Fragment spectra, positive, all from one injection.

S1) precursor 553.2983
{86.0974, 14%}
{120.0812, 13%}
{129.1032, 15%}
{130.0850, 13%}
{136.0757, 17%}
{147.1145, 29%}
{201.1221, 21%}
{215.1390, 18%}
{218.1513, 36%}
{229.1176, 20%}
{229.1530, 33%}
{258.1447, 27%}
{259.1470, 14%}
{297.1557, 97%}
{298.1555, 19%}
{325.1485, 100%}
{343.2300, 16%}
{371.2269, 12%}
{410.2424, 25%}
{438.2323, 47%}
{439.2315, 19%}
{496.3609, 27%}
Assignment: Small ions: 136.0757 C8H10NO+. Formula: undetermined. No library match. Retention time: 3.5 min.

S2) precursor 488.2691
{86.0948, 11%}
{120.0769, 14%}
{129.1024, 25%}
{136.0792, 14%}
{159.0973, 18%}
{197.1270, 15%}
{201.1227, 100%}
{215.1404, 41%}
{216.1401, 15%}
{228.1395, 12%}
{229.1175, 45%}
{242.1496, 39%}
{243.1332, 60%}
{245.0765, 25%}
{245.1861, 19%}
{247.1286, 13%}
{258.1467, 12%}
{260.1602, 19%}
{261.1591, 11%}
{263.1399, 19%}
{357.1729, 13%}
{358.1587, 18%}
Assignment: Ion C21H38N5O8+, likely [M+H]+ of C21H37N5O8; structure open. A better scan would help confirm this. Estimated probability 0.87. Retention time: 3.4 min.

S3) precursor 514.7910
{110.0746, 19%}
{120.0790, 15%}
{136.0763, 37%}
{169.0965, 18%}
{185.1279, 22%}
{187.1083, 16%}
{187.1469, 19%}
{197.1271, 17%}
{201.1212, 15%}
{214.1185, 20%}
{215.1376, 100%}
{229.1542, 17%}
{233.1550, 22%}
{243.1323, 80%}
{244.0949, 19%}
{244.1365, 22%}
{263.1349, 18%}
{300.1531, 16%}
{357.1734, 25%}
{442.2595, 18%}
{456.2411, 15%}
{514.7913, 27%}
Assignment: Small ions: 169.0965 C8H13N2O2+. Formula: undetermined. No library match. Retention time: 3.4 min.

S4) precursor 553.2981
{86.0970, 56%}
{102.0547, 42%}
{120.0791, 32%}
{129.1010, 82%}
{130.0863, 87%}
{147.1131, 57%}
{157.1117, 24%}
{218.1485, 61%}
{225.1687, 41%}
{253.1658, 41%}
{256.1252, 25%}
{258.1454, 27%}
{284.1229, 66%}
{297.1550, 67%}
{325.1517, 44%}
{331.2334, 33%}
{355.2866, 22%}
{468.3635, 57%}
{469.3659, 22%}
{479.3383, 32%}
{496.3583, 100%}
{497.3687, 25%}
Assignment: Small ions: 130.0863 C6H12NO2+, 102.0547 C4H8NO2+. Formula: undetermined. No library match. Retention time: 3.5 min.

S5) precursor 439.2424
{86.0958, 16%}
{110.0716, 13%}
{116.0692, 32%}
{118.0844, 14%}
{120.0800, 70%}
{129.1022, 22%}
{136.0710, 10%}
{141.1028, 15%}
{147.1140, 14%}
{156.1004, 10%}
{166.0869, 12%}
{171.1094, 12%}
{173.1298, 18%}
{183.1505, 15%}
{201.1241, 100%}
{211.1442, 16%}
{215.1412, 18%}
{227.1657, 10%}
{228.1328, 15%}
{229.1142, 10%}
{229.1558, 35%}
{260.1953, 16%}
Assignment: Best ion formula, uncertain: C22H35N2O7+. A better scan would help confirm this. Retention time: 3.7 min.

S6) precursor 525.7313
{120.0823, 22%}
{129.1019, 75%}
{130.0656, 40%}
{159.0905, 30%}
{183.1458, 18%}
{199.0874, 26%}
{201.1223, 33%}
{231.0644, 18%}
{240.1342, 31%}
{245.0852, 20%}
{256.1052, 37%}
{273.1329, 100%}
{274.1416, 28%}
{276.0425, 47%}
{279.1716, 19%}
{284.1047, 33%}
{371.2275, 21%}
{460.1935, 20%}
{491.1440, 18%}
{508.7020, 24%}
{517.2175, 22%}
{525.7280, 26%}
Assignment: Small ions: 159.0905 C10H11N2+, 129.1019 C6H13N2O+. Formula: undetermined. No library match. Retention time: 3.6 min.

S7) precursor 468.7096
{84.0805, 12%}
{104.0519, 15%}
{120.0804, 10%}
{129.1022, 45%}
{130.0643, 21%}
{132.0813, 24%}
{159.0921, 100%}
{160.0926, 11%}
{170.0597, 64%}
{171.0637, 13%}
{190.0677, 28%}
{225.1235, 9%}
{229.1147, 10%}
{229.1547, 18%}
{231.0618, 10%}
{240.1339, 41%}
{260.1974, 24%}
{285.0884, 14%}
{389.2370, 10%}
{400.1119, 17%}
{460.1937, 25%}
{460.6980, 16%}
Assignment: Small ions: 130.0643 C9H8N+, 129.1022 C6H13N2O+, 120.0804 C8H10N+, 84.0805 C5H10N+. Formula: undetermined. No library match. Retention time: 3.5 min.

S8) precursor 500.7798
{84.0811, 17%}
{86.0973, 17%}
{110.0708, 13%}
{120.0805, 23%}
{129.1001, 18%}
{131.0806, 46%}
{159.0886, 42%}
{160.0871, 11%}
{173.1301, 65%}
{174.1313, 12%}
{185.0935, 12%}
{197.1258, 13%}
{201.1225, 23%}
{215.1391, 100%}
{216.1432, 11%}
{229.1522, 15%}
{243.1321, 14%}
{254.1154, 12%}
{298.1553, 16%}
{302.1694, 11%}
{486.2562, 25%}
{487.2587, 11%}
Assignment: Small ions: 131.0806 C5H11N2O2+, 120.0805 C8H10N+, 110.0708 C5H8N3+, 84.0811 C5H10N+. Formula: undetermined. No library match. Retention time: 3.6 min.

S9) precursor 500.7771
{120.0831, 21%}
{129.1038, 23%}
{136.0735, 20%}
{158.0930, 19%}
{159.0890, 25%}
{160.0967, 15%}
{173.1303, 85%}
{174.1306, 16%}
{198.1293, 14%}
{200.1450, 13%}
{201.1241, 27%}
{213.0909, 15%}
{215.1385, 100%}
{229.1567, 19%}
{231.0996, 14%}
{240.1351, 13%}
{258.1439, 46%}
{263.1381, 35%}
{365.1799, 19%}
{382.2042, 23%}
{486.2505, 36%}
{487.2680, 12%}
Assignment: Small ions: 160.0967 C7H14NO3+. Formula: undetermined. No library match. Retention time: 3.5 min.

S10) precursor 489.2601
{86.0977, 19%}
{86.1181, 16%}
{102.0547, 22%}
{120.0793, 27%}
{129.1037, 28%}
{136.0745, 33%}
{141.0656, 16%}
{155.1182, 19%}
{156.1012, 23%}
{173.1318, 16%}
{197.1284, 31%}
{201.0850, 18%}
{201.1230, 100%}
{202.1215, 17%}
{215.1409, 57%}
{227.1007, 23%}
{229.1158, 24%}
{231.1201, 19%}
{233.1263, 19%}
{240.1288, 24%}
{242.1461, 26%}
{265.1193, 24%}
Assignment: Small ions: 173.1318 C13H17+, 156.1012 C8H14NO2+, 141.0656 C6H9N2O2+, 102.0547 C4H8NO2+. Formula: undetermined. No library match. Retention time: 3.5 min.

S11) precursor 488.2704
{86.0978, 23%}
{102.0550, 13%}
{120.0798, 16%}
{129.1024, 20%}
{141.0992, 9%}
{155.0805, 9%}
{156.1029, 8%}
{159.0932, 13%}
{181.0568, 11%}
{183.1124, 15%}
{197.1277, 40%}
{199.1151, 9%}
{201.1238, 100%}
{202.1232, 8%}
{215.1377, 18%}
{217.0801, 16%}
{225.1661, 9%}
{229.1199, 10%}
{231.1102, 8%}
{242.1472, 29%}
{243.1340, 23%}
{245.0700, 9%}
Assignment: Ion C21H38N5O8+, likely [M+H]+ of C21H37N5O8; structure open. Estimated probability 0.87. Retention time: 3.4 min.

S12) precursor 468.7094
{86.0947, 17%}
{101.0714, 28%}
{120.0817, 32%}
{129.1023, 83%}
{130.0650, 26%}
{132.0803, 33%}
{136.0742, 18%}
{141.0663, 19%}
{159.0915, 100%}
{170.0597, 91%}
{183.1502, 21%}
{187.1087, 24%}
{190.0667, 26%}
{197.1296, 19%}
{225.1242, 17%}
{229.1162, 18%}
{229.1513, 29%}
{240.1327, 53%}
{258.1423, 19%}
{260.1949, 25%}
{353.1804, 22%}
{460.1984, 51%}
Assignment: Small ions: 159.0915 C10H11N2+, 132.0803 C9H10N+, 130.0650 C9H8N+, 129.1023 C6H13N2O+. Formula: undetermined. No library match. Retention time: 3.5 min.

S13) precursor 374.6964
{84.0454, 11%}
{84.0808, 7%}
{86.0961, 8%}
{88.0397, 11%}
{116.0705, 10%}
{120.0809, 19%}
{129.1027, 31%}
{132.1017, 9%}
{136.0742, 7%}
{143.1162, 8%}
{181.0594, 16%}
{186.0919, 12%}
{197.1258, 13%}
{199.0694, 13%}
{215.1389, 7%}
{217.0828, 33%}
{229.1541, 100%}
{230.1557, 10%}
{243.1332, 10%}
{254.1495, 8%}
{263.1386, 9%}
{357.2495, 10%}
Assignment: Small ions: 132.1017 C6H14NO2+, 120.0809 C8H10N+, 116.0705 C5H10NO2+, 88.0397 C3H6NO2+, 86.0961 C5H12N+, 84.0808 C5H10N+. Formula: undetermined. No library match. Retention time: 3.4 min.

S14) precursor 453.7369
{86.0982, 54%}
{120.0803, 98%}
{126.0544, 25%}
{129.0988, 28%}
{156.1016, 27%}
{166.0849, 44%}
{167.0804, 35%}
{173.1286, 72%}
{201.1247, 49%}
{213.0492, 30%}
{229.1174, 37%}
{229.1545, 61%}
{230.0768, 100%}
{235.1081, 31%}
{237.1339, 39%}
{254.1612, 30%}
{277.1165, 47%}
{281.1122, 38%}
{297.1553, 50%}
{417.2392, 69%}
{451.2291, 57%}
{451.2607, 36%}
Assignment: Small ions: 156.1016 C8H14NO2+, 126.0544 C6H8NO2+, 120.0803 C8H10N+. Formula: undetermined. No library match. Retention time: 3.7 min.

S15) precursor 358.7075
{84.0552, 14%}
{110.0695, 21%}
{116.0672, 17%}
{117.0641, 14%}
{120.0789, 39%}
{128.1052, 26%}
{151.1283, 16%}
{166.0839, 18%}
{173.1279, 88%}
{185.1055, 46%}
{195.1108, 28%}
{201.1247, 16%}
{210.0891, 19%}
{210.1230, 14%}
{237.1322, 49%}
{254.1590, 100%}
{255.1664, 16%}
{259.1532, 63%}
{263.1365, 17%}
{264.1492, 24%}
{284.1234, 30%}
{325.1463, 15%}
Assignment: Small ions: 84.0552 C3H6N3+. Formula: undetermined. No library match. Retention time: 3.6 min.

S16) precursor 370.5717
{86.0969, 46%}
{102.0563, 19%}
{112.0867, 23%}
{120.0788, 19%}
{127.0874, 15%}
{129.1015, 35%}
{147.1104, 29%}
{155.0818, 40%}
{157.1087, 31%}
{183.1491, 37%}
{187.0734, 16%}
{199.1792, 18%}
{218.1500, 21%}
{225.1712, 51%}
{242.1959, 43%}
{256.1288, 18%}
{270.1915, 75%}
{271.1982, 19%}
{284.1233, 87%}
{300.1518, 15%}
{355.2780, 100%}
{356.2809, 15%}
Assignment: Small ions: 112.0867 C5H10N3+. Formula: undetermined. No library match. Retention time: 3.5 min.

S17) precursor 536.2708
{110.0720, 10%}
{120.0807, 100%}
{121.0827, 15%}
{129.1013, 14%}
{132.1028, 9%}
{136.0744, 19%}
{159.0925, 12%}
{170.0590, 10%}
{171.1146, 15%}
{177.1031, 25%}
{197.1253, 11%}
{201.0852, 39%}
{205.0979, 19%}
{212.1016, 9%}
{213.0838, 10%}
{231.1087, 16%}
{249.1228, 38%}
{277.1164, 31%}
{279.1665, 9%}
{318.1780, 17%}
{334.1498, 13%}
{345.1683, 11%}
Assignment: Assigned ions: 249.1228 C13H17N2O3+, 120.0807 C8H10N+. Best ion formula, uncertain: C25H38N5O8+. Estimated probability 0.57. Retention time: 3.5 min.

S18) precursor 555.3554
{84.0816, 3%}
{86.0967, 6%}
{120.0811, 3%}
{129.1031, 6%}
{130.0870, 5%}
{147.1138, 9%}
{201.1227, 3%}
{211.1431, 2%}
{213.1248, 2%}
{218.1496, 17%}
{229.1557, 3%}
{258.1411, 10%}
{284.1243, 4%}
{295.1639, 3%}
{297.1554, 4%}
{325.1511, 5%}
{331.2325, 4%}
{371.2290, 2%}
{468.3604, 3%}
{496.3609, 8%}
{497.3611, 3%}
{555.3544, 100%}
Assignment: Small ions: 120.0811 C8H10N+, 86.0967 C5H12N+. Formula: undetermined. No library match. Retention time: 3.6 min.

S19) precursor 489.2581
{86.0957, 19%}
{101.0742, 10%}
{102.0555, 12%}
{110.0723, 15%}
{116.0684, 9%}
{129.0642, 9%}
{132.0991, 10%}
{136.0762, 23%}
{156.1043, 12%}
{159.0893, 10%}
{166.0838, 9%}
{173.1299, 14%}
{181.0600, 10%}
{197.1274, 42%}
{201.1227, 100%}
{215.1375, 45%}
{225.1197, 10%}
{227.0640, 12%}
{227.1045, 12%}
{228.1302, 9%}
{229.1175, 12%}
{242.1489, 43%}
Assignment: Assigned ions: 215.1375 C10H19N2O3+, 201.1227 C9H17N2O3+, 197.1274 C10H17N2O2+, 136.0762 C8H10NO+. Best ion formula, uncertain: C26H37N2O7+. Estimated probability 0.59. Retention time: 3.5 min.

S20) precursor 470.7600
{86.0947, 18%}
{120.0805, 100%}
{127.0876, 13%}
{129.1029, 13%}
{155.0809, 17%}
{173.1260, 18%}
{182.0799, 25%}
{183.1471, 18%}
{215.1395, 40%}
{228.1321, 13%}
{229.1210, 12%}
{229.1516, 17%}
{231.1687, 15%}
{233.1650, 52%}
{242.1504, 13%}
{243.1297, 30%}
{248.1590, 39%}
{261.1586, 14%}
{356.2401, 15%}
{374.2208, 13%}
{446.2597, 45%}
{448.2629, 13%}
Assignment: Small ions: 155.0809 C7H11N2O2+, 120.0805 C8H10N+. Formula: undetermined. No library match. Retention time: 3.7 min.

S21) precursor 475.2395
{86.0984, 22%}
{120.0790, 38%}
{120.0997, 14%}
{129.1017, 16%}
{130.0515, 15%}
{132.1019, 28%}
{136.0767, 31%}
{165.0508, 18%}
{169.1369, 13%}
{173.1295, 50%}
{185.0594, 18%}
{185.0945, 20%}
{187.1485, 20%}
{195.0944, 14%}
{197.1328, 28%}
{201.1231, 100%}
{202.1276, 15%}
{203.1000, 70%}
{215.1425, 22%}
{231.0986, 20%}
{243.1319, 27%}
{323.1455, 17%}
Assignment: Small ions: 132.1019 C6H14NO2+, 129.1017 C6H13N2O+. Formula: undetermined. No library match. Retention time: 3.5 min.

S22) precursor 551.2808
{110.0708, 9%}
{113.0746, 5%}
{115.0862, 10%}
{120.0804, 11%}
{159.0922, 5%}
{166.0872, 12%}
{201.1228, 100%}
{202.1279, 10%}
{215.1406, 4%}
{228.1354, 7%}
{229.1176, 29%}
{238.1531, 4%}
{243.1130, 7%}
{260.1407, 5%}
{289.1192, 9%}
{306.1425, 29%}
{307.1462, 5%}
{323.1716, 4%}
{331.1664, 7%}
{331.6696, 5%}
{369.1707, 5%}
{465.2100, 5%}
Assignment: Ion C25H39N6O8+, likely [M+H]+ of C25H38N6O8; structure open. A better scan would help confirm this. Estimated probability 0.91. Retention time: 3.6 min.

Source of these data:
Sample origin: Homo sapiens
Acquired on: maXis
Clinical group: cystic fibrosis
Method: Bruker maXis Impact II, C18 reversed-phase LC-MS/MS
Material: sputum
Extract: ethyl acetate and methanol
Dataset: Longitudinal CF Sputum Samples
Tags: Cystic Fibrosis
